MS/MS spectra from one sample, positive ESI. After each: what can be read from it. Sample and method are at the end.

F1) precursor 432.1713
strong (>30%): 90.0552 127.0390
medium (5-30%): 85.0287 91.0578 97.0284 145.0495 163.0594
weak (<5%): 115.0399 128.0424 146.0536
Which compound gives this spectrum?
Best ion formula, uncertain: C15H30NO13+. tR 0.3 min.
Annotated peaks: 85.0287 C4H5O2+ | 97.0284 C5H5O2+ | 115.0399 C5H7O3+ | 127.0390 C6H7O3+ | 145.0495 C6H9O4+ | 163.0594 C6H11O5+

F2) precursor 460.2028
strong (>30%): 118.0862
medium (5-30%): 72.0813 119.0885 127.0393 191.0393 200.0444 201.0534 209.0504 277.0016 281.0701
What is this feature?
By mass alone: 127.0393 C6H7O3+, 118.0862 C5H12NO2+, 72.0813 C4H10N+. Formula: undetermined. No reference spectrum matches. tR 0.3 min.

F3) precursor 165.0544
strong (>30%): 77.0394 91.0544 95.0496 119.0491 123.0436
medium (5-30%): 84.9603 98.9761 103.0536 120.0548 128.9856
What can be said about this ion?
Best ion formula, uncertain: C9H9O3+. This scan alone may not settle the call. tR 0.4 min.
Annotated peaks: 77.0394 C6H5+ (loss of C3H4O3) | 91.0544 C7H7+ (loss of C2H2O3) | 95.0496 C6H7O+ (loss of C3H2O2) | 103.0536 C8H7+ (loss of CH2O3) | 119.0491 C8H7O+ (loss of CH2O2) | 123.0436 C7H7O2+ (loss of C2H2O)

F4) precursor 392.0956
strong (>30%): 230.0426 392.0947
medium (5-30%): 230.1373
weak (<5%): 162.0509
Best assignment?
Best ion formula, uncertain: C16H19NNaO9+. tR 2.4 min.
Annotated peaks: 230.0426 C10H9NNaO4+ | 392.0947 C16H19NNaO9+ precursor
Structure candidates for C16H19NO9 [M+Na]+, most likely first: O=C(O)CC1C(=O)Nc2ccc(OC3OC(CO)C(O)C(O)C3O)cc21 (0.22) | 7-hydroxy-2-oxindole-3-acetic acid beta-glucoside, O=C(O)CC1C(=O)Nc2c(OC3OC(CO)C(O)C(O)C3O)cccc21 (0.04) | O=C(O)C1=CC(O)c2cccc(OC3OC(CO)C(O)C(O)C3O)c2N1 (0.04) | none of these (0.70)

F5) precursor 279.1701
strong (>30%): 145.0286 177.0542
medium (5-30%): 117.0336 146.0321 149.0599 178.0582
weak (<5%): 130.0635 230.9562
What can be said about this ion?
Tentatively Feruloylcadaverine, COc1cc(C=CC(=O)NCCCCCN)ccc1O or a related isomer (C15H22N2O3, [M+H]+). Likely class: Cinnamic acids and derivatives. tR 2.7 min.
Annotated peaks: 117.0336 C8H5O+ | 145.0286 C9H5O2+ | 149.0599 C9H9O2+ | 177.0542 C10H9O3+
Structure candidates for C15H22N2O3 [M+H]+, most likely first: Feruloylcadaverine, COc1cc(C=CC(=O)NCCCCCN)ccc1O (0.42) | none of these (0.58)

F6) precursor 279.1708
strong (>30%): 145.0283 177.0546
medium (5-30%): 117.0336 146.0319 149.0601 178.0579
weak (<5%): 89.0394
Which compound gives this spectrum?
Tentatively Feruloylcadaverine, COc1cc(C=CC(=O)NCCCCCN)ccc1O or a related isomer (C15H22N2O3, [M+H]+). Likely class: Cinnamic acids and derivatives. tR 3.3 min.
Annotated peaks: 117.0336 C8H5O+ | 145.0283 C9H5O2+ | 149.0601 C9H9O2+ | 177.0546 C10H9O3+
Structure candidates for C15H22N2O3 [M+H]+, most likely first: Feruloylcadaverine, COc1cc(C=CC(=O)NCCCCCN)ccc1O (0.42) | none of these (0.58)

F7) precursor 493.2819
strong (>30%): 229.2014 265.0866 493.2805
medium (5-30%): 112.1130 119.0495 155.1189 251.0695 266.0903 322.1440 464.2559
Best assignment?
Tentatively O=C1C2c3cc(ccc3OC2c2ccc(O)cc2)C2CC(O)=NCCCN1CCCCNCCCN2 or a related isomer (C28H36N4O4, [M+H]+). tR 3.7 min.
Annotated peaks: 112.1130 C7H14N+ | 119.0495 C8H7O+ | 229.2014 C11H25N4O+ | 251.0695 C16H11O3+ | 265.0866 C17H13O3+ | 322.1440 C20H20NO3+ | 464.2559 C27H34N3O4+ (loss of CH3N) | 493.2805 C28H37N4O4+ precursor
Structure candidates for C28H36N4O4 [M+H]+, most likely first: O=C1C2c3cc(ccc3OC2c2ccc(O)cc2)C2CC(O)=NCCCN1CCCCNCCCN2 (0.35) | O=C1CC2NCCCNCCCCN(CCCN1)C(=O)C=Cc1ccc(O)c(c1)Oc1ccc2cc1 (0.12) | O=C1CC2NCCCNCCCCN(CCCN1)C(=O)C1c3c(cccc32)OC1c1ccc(O)cc1 (0.11) | O=C1CC2NCCCCNCCCN(CCCN1)C(=O)C1c3cc2ccc3OC1c1ccc(O)cc1 (0.06) | none of these (0.36)

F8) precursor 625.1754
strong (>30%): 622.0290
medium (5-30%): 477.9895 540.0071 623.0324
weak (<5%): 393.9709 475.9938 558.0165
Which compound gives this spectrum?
Composition C28H33O16+; not identified further. Much of the strong signal is not assigned to this ion. tR 4.0 min.

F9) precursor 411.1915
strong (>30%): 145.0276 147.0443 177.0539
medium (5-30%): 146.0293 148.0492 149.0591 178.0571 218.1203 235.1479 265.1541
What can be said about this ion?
Likely COc1cc(C=CC(=O)NCCCCNC(=O)C=Cc2ccc(O)cc2)ccc1O (C23H26N2O5, [M+H]+). Likely class: Cinnamic acids and derivatives. tR 4.5 min.
Annotated peaks: 145.0276 C9H5O2+ | 147.0443 C9H7O2+ coumaroyl acylium | 149.0591 C9H9O2+ | 177.0539 C10H9O3+ feruloyl acylium | 235.1479 C18H19+ | 265.1541 C14H21N2O3+
Structure candidates for C23H26N2O5 [M+H]+, most likely first: COc1cc(C=CC(=O)NCCCCNC(=O)C=Cc2ccc(O)cc2)ccc1O (0.72) | Coumaroyl feruloylputrescine, COc1cc(C=CC(=O)N(CCCCN)C(=O)C=Cc2ccc(O)cc2)ccc1O (0.04) | none of these (0.24)

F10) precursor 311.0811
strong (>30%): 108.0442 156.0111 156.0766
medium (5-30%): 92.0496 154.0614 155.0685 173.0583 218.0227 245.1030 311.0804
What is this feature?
Likely Sulfadimethoxine, COc1cc(NS(=O)(=O)c2ccc(N)cc2)nc(OC)n1 (C12H14N4O4S, [M+H]+). Likely class: Benzene and substituted derivatives. tR 4.6 min.
Annotated peaks: 92.0496 C6H6N+ (piece *c1ccc(N)cc1) | 108.0442 C6H6NO+ | 154.0614 C6H8N3O2+ (piece *Nc1cc(OC)nc(OC)n1) | 156.0111 C6H6NO2S+ (piece *S(=O)(=O)c1ccc(N)cc1) | 156.0766 C6H10N3O2+ (piece *Nc1cc(OC)nc(OC)n1) | 218.0227 C6H8N3O4S+ (piece *S(=O)(=O)Nc1cc(OC)nc(OC)n1) | 245.1030 C12H13N4O2+ (loss of H2O2S) | 311.0804 C12H15N4O4S+ precursor
Structure candidates for C12H14N4O4S [M+H]+, most likely first: Sulfadimethoxine, COc1cc(NS(=O)(=O)c2ccc(N)cc2)nc(OC)n1 (0.79) | sulphamoprine, COc1cc(OC)nc(NS(=O)(=O)c2ccc(N)cc2)n1 (0.09) | Sulfadoxine, COc1ncnc(NS(=O)(=O)c2ccc(N)cc2)c1OC (0.05) | none of these (0.07)

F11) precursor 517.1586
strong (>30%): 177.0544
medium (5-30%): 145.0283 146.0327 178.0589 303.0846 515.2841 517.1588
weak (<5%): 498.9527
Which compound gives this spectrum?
Candidate ion formulas, none certain: C26H26N2NaO8+, score 0.12. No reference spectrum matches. tR 4.8 min.

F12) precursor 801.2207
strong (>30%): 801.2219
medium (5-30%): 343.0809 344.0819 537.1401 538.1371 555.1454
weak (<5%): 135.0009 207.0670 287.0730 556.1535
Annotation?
C36H42NaO19+; most likely C36H42O19 as [M+Na]+. No structure assigned. tR 4.9 min.
Annotated peaks: 287.0730 C10H16NaO8+ | 343.0809 C18H15O7+ | 537.1401 C28H25O11+ | 555.1454 C26H28NaO12+ | 556.1535 C26H29NaO12+• | 801.2219 C36H42NaO19+ precursor
Structure candidates for C36H42O19 [M+Na]+, most likely first: Smilaside a, COc1cc(C=CC(=O)OCC2OC(CO)(OC3OC(COC(C)=O)C(OC(C)=O)C(O)C3O)C(OC(=O)C=Cc3ccc(O)c(OC)c3)C2O)ccc1O (0.27) | COc1cc(C=CC(=O)OCC2OC(CO)(OC3OC(COC(C)=O)C(O)C(O)C3OC(C)=O)C(OC(=O)C=Cc3ccc(O)c(OC)c3)C2O)ccc1O (0.07) | COc1cc(C=CC(=O)OCC2OC(CO)(OC3OC(COC(C)=O)C(O)C(OC(C)=O)C3O)C(OC(=O)C=Cc3ccc(O)c(OC)c3)C2O)ccc1O (0.05) | none of these (0.61)

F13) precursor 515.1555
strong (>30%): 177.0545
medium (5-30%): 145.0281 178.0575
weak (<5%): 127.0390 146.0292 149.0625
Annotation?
Best ion formula, uncertain: C26H27O11+. Likely class: Cinnamic acids and derivatives. tR 4.9 min.
Annotated peaks: 145.0281 C9H5O2+ | 177.0545 C10H9O3+

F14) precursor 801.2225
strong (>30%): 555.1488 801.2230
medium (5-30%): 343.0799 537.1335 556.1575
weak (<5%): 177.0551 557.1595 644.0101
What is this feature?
C36H42NaO19+; most likely C36H42O19 as [M+Na]+. No structure assigned. Likely class: Carboxylic acids and derivatives. tR 5.0 min.
Annotated peaks: 177.0551 C10H9O3+ | 343.0799 C16H16NaO7+ | 556.1575 C28H28O12+• | 801.2230 C36H42NaO19+ precursor
Structure candidates for C36H42O19 [M+Na]+, most likely first: COc1cc(C=CC(=O)OCC2OC(CO)(OC3OC(COC(C)=O)C(O)C(O)C3OC(C)=O)C(OC(=O)C=Cc3ccc(O)c(OC)c3)C2O)ccc1O (0.19) | Smilaside a, COc1cc(C=CC(=O)OCC2OC(CO)(OC3OC(COC(C)=O)C(OC(C)=O)C(O)C3O)C(OC(=O)C=Cc3ccc(O)c(OC)c3)C2O)ccc1O (0.16) | COc1cc(C=CC(=O)OCC2OC(CO)(OC3OC(COC(C)=O)C(O)C(OC(C)=O)C3O)C(OC(=O)C=Cc3ccc(O)c(OC)c3)C2O)ccc1O (0.09) | none of these (0.56)

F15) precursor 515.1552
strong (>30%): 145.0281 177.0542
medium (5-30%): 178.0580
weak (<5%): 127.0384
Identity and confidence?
Best ion formula, uncertain: C26H27O11+. Likely class: Cinnamic acids and derivatives. tR 5.0 min.
Annotated peaks: 145.0281 C9H5O2+ | 177.0542 C10H9O3+

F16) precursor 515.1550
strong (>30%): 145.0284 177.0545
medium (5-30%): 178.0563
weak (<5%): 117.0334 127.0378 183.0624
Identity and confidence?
Best ion formula, uncertain: C26H27O11+. Likely class: Cinnamic acids and derivatives. tR 5.0 min.
Annotated peaks: 145.0284 C9H5O2+ | 177.0545 C10H9O3+

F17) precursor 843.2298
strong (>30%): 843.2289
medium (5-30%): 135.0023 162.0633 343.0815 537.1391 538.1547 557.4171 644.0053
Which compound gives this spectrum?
Best ion formula, uncertain: C38H44NaO20+. This scan alone may not settle the call. tR 5.2 min.
Annotated peaks: 343.0815 C18H15O7+ | 537.1391 C28H25O11+ | 843.2289 C38H44NaO20+ precursor

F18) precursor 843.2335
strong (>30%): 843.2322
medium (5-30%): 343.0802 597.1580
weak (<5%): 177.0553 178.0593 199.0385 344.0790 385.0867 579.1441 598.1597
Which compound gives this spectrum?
Tentatively COc1cc(C=CC(=O)OCC2OC(COC(C)=O)(OC3OC(COC(C)=O)C(O)C(O)C3OC(C)=O)C(OC(=O)C=Cc3ccc(O)c(OC)c3)C2O)ccc1O or a related isomer (C38H44O20, [M+Na]+). Likely class: Carboxylic acids and derivatives. tR 5.3 min.
Annotated peaks: 177.0553 C10H9O3+ | 199.0385 C12H7O3+ | 343.0802 C18H15O7+ | 597.1580 C28H30NaO13+ | 843.2322 C38H44NaO20+ precursor
Structure candidates for C38H44O20 [M+Na]+, most likely first: COc1cc(C=CC(=O)OCC2OC(COC(C)=O)(OC3OC(COC(C)=O)C(O)C(O)C3OC(C)=O)C(OC(=O)C=Cc3ccc(O)c(OC)c3)C2O)ccc1O (0.08) | COc1cc(C=CC(=O)OCC2OC(CO)(OC3OC(COC(C)=O)C(O)C(O)C3OC(C)=O)C(OC(=O)C=Cc3ccc(O)c(OC)c3)C2OC(C)=O)ccc1O (in silico) (0.06) | COc1cc(C=CC(=O)OCC2OC(CO)(OC3OC(COC(C)=O)C(O)C(OC(C)=O)C3O)C(OC(=O)C=Cc3ccc(O)c(OC)c3)C2OC(C)=O)ccc1O (in silico) (0.03) | none of these (0.83)

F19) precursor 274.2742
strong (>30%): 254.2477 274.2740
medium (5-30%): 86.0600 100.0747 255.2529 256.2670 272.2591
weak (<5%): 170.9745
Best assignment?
Composition C16H36NO2+; not identified further. tR 6.0 min.

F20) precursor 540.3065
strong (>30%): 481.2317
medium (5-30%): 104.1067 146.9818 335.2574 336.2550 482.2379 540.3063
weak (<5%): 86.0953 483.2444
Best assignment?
C26H48NNaO7P+; most likely C26H48NO7P as [M+Na]+. No structure assigned. Likely class: Glycerophospholipids. tR 6.6 min.
Annotated peaks: 104.1067 C5H14NO+ | 146.9818 C2H5NaO4P+ | 335.2574 C21H35O3+ | 481.2317 C23H39NaO7P+ (loss of C3H9N) | 540.3063 C26H48NNaO7P+ precursor

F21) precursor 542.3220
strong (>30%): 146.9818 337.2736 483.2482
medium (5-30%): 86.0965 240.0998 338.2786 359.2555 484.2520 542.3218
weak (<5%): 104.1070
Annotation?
C26H50NNaO7P+; most likely C26H50NO7P as [M+Na]+. No structure assigned. Likely class: Glycerophospholipids. tR 6.8 min.
Annotated peaks: 86.0965 C5H12N+ | 104.1070 C5H14NO+ | 146.9818 C2H5NaO4P+ | 337.2736 C21H37O3+ | 359.2555 C21H36NaO3+ | 483.2482 C23H41NaO7P+ (loss of C3H9N) | 542.3218 C26H50NNaO7P+ precursor

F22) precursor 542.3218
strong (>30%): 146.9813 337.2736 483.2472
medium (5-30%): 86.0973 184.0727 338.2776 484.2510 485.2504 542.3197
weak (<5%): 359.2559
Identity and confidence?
C26H50NNaO7P+; most likely C26H50NO7P as [M+Na]+. No structure assigned. Likely class: Glycerophospholipids. tR 6.8 min.
Annotated peaks: 86.0973 C5H12N+ | 146.9813 C2H5NaO4P+ | 337.2736 C21H37O3+ | 359.2559 C21H36NaO3+ | 483.2472 C23H41NaO7P+ (loss of C3H9N) | 542.3197 C26H50NNaO7P+ precursor

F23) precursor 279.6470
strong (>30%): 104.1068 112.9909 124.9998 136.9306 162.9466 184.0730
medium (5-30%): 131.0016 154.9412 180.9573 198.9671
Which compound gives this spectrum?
Formula: undetermined. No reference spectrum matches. tR 6.9 min.

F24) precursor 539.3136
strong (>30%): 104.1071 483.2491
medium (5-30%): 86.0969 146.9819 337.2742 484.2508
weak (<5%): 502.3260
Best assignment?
By mass alone: 104.1071 C5H14NO+, 86.0969 C5H12N+. Formula: undetermined. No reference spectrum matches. tR 6.9 min.

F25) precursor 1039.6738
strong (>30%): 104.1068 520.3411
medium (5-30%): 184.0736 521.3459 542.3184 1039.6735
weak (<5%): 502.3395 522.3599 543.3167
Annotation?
Best ion formula, uncertain: C52H101N2O14P2+. Much of the strong signal is not assigned to this ion. tR 6.9 min.

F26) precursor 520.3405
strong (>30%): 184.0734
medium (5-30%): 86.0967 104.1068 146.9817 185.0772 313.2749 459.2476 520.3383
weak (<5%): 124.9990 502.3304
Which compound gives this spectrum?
A weak lead: LPC 18:2, C26H50NO7P, [M+H]+. tR 7.0 min.
Annotated peaks: 86.0967 C5H12N+ | 104.1068 C5H14NO+ | 124.9990 C2H6O4P+ | 184.0734 C5H15NO4P+ | 502.3304 C26H49NO6P+ (loss of H2O) | 520.3383 C26H51NO7P+ precursor

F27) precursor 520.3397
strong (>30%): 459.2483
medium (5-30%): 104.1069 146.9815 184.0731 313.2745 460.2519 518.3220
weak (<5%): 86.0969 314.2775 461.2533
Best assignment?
Composition C26H51NO7P+; not identified further. Much of the strong signal is not assigned to this ion. tR 7.1 min.

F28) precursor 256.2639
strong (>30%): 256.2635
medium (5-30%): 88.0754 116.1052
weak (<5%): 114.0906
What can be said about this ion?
C16H34NO+; most likely C16H33NO as [M+H]+. No structure assigned. tR 8.4 min.
Annotated peaks: 88.0754 C4H10NO+ | 114.0906 C6H12NO+ | 256.2635 C16H34NO+ precursor
Structure candidates for C16H33NO [M+H]+, most likely first: Palmitamide, CCCCCCCCCCCCCCCC(N)=O (0.27) | none of these (0.73)

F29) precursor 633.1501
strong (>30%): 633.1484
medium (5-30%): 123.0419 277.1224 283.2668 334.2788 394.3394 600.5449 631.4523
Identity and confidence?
Likely siloxane background ion. This scan alone may not settle the call. tR 9.7 min.

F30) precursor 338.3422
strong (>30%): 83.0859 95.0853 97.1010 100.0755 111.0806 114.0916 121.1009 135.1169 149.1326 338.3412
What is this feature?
C22H44NO+; most likely C22H43NO as [M+H]+. No structure assigned. Likely class: Fatty Acyls. tR 9.9 min.
Annotated peaks: 83.0859 C6H11+ | 95.0853 C7H11+ | 97.1010 C7H13+ | 100.0755 C5H10NO+ | 111.0806 C7H11O+ | 114.0916 C6H12NO+ | 121.1009 C9H13+ | 135.1169 C10H15+ | 149.1326 C11H17+ | 338.3412 C22H44NO+ precursor

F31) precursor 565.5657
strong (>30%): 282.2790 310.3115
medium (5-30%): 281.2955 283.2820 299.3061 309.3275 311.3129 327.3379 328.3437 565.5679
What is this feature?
Tentatively N-[2-(hexadecanoylamino)ethyl]octadecanamide, CCCCCCCCCCCCCCCCCC(=O)NCCNC(=O)CCCCCCCCCCCCCCC or a related isomer (C36H72N2O2, [M+H]+). Likely class: Fatty Acyls. tR 9.9 min.
Annotated peaks: 281.2955 C18H37N2+ | 282.2790 C18H36NO+ | 299.3061 C18H39N2O+ | 310.3115 C20H40NO+ | 327.3379 C20H43N2O+ | 565.5679 C36H73N2O2+ precursor
Structure candidates for C36H72N2O2 [M+H]+, most likely first: N-[2-(hexadecanoylamino)ethyl]octadecanamide, CCCCCCCCCCCCCCCCCC(=O)NCCNC(=O)CCCCCCCCCCCCCCC (0.49) | none of these (0.51)

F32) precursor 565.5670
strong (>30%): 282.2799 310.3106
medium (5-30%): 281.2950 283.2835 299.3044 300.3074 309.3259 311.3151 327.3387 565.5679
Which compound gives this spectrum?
Tentatively N-[2-(hexadecanoylamino)ethyl]octadecanamide, CCCCCCCCCCCCCCCCCC(=O)NCCNC(=O)CCCCCCCCCCCCCCC or a related isomer (C36H72N2O2, [M+H]+). Likely class: Fatty Acyls. tR 10.0 min.
Annotated peaks: 281.2950 C18H37N2+ | 282.2799 C18H36NO+ | 309.3259 C20H41N2+ | 310.3106 C20H40NO+ | 565.5679 C36H73N2O2+ precursor
Structure candidates for C36H72N2O2 [M+H]+, most likely first: N-[2-(hexadecanoylamino)ethyl]octadecanamide, CCCCCCCCCCCCCCCCCC(=O)NCCNC(=O)CCCCCCCCCCCCCCC (0.49) | none of these (0.51)

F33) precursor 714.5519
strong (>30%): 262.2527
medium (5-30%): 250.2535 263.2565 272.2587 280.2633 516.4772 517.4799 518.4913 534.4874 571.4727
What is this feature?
A weak lead: HexCer 34:2;O3, C40H75NO9, [M+H]+. tR 10.0 min.
Annotated peaks: 250.2535 C17H32N+ | 262.2527 C18H32N+ | 272.2587 C16H34NO2+ | 280.2633 C18H34NO+ | 516.4772 C34H62NO2+ | 534.4874 C34H64NO3+ | 571.4727 C37H63O4+

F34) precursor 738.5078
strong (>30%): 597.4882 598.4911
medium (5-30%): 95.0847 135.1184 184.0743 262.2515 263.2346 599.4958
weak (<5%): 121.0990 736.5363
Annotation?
Composition C41H73NO8P+; not identified further. Likely class: Glycerophospholipids. This scan alone may not settle the call. tR 10.1 min.
Annotated peaks: 95.0847 C7H11+ | 597.4882 C39H65O4+

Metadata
Source given for the study: food metagenome
Mass spectrometer: maXis
Preparation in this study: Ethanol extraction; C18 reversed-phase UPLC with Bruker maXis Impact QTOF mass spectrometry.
Material: food
Extract: ethanol
Method: C18 RP-UPLC, Bruker maXis Impact QTOF
Title: ONR - Human Diet - QTOF
MassIVE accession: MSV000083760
